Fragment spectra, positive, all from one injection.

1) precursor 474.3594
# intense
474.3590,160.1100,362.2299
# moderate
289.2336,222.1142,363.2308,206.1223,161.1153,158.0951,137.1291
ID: Best ion formula, uncertain: C29H48NO4+. Likely class: Piperidines. Retention 12.0 min.
Fragment ions: m/z 158.0951 C11H12N+; m/z 222.1142 C12H16NO3+; m/z 362.2299 C21H32NO4+; m/z 474.3590 C29H48NO4+ (precursor)

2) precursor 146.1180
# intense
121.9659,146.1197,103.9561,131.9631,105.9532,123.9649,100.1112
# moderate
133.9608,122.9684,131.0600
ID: Likely inorganic or metal-containing ion. Retention 12.1 min.

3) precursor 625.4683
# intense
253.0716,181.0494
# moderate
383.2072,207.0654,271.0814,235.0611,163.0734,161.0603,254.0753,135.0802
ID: Best ion formula, uncertain: C36H65O8+. Retention 12.3 min.
Fragment ions: m/z 135.0802 C9H11O+; m/z 161.0603 C10H9O2+; m/z 181.0494 C9H9O4+; m/z 207.0654 C11H11O4+; m/z 235.0611 C12H11O5+; m/z 253.0716 C12H13O6+; m/z 271.0814 C12H15O7+; m/z 383.2072 C20H31O7+

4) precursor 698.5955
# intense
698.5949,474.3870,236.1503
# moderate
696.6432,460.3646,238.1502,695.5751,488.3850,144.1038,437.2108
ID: Best ion formula, uncertain: C41H80NO7+. Retention 12.4 min.

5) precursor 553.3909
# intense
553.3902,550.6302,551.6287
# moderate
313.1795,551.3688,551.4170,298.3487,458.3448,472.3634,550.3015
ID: Best ion formula, uncertain: C30H58NaO5S+. Retention 12.7 min.

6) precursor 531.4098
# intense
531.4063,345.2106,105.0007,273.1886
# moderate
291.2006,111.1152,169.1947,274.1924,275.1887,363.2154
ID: [M+H]+ of C30H58O5S; probably CCCCCCCCCCCCOC(=O)CCSCCC(=O)OCCCCCCC(O)CCCCC or a near isomer. Retention 12.7 min.
Candidates for C30H58O5S [M+H]+, with the chance of each: 0.15 Didodecyl 3,3'-sulphinylbispropionate, CCCCCCCCCCCCOC(=O)CC[S+]([O-])CCC(=O)OCCCCCCCCCCCC; 0.12 CCCCCCCCCCCCOC(=O)CCSCCC(=O)OCCCCCCC(O)CCCCC; 0.11 CCCCCCCCCCCCOC(=O)CCSCCC(=O)OCCCCCCCCCCCCO (in silico); 0.62 something else
Fragment ions: m/z 105.0007 C3H5O2S+; m/z 111.1152 C8H15+; m/z 169.1947 C12H25+; m/z 273.1886 C15H29O2S+; m/z 291.2006 C15H31O3S+; m/z 345.2106 C18H33O4S+; m/z 531.4063 C30H59O5S+ (precursor)

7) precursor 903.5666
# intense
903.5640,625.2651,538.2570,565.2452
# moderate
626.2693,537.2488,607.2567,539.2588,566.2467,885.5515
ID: Tentatively C=Cc1c(C)c2cc3nc(c4c5nc(cc6[nH]c(cc1[nH]2)c(C)c6CC)C(C)=C5C(=O)OC4(O)C(=O)OC)C(CCC(=O)OCC=C(C)CCCC(C)CCCC(C)CCCC(C)C)C3C or a related isomer (C55H74N4O7, [M+H]+). A better scan would help confirm this. Retention 12.7 min.
Candidates for C55H74N4O7 [M+H]+, with the chance of each: 0.57 C=Cc1c(C)c2cc3nc(c4c5nc(cc6[nH]c(cc1[nH]2)c(C)c6CC)C(C)=C5C(=O)OC4(O)C(=O)OC)C(CCC(=O)OCC=C(C)CCCC(C)CCCC(C)CCCC(C)C)C3C; 0.43 something else
Fragment ions: m/z 537.2488 C32H33N4O4+; m/z 565.2452 C33H33N4O5+; m/z 607.2567 C35H35N4O6+; m/z 625.2651 C35H37N4O7+; m/z 885.5515 C55H73N4O6+ loss of H2O; m/z 903.5640 C55H75N4O7+ (precursor)

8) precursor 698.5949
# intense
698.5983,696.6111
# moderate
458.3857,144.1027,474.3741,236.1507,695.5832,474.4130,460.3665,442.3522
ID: Best ion formula, uncertain: C41H80NO7+. Retention 12.9 min.
Fragment ions: m/z 144.1027 C7H14NO2+; m/z 236.1507 C10H22NO5+; m/z 442.3522 C25H48NO5+; m/z 458.3857 C26H52NO5+; m/z 460.3665 C25H50NO6+; m/z 474.3741 C26H52NO6+; m/z 474.4130 C27H56NO5+; m/z 698.5983 C41H80NO7+ (precursor)

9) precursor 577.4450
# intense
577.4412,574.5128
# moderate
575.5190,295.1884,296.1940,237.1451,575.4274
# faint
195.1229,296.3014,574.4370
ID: Best ion formula, uncertain: C35H61O6+. A better scan would help confirm this. Retention 13.0 min.

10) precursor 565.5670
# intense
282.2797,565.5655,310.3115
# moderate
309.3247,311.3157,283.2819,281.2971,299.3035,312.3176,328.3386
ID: [M+H]+ of C36H72N2O2; probably N-[2-(hexadecanoylamino)ethyl]octadecanamide, CCCCCCCCCCCCCCCCCC(=O)NCCNC(=O)CCCCCCCCCCCCCCC or a near isomer. Retention 13.0 min.
Candidates for C36H72N2O2 [M+H]+, with the chance of each: 0.72 N-[2-(hexadecanoylamino)ethyl]octadecanamide, CCCCCCCCCCCCCCCCCC(=O)NCCNC(=O)CCCCCCCCCCCCCCC; 0.28 something else
Fragment ions: m/z 281.2971 C18H37N2+; m/z 282.2797 C18H36NO+; m/z 299.3035 C18H39N2O+; m/z 309.3247 C20H41N2+; m/z 310.3115 C20H40NO+; m/z 565.5655 C36H73N2O2+ (precursor)

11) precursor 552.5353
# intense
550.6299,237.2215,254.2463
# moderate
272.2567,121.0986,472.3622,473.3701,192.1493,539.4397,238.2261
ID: Best ion formula, uncertain: C35H70NO3+. Retention 13.0 min.

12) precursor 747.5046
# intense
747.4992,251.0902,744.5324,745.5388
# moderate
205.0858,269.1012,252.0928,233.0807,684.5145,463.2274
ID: Best ion formula, uncertain: C41H72NaO10+. Retention 13.0 min.

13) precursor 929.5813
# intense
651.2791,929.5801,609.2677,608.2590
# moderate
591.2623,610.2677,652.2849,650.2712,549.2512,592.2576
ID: Best ion formula, uncertain: C57H77N4O7+. Retention 13.4 min.
Fragment ions: m/z 549.2512 C33H33N4O4+; m/z 591.2623 C35H35N4O5+; m/z 608.2590 C37H38NO7+; m/z 609.2677 C35H37N4O6+; m/z 651.2791 C37H39N4O7+; m/z 929.5801 C57H77N4O7+ (precursor)

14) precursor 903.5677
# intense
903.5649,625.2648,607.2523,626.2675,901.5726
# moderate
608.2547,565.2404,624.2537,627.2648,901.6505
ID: Best ion formula, uncertain: C55H75N4O7+. This spectrum alone may not be enough to confirm it. Retention 13.5 min.
Fragment ions: m/z 565.2404 C33H33N4O5+; m/z 607.2523 C35H35N4O6+; m/z 625.2648 C35H37N4O7+; m/z 903.5649 C55H75N4O7+ (precursor)

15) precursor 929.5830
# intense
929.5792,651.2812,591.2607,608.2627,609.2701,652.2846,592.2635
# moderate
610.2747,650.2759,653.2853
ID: Best ion formula, uncertain: C57H77N4O7+. Retention 13.8 min.
Fragment ions: m/z 591.2607 C35H35N4O5+; m/z 608.2627 C37H38NO7+; m/z 609.2701 C35H37N4O6+; m/z 651.2812 C37H39N4O7+; m/z 929.5792 C57H77N4O7+ (precursor)

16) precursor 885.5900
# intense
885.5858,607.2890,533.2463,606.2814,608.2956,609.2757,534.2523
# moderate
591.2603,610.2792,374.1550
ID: Best ion formula, uncertain: C56H77N4O5+. A better scan would help confirm this. Retention 13.8 min.
Candidates for C56H76N4O5 [M+H]+, with the chance of each: 0.31 C=CC1=C(C)C2=NC1=CC1=NC(=CC3=C(C)C4=C(O)C(CC(=O)OC)C(=C5NC(=C2)C(C)C5CCC(=O)OCC=C(C)CCCC(C)CCCC(C)CCCC(C)C)C4=N3)C(CC)=C1C; 0.69 something else
Fragment ions: m/z 374.1550 C27H20NO+; m/z 533.2463 C34H33N2O4+; m/z 591.2603 C35H35N4O5+; m/z 607.2890 C36H39N4O5+; m/z 885.5858 C56H77N4O5+ (precursor)

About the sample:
Organism: Cyanobacteria
Instrument: maXis
Preparation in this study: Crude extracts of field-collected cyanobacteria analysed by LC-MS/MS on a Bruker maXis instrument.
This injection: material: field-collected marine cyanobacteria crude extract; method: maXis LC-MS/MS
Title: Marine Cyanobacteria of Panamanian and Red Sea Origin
Tags: cyanobacteria
Accession: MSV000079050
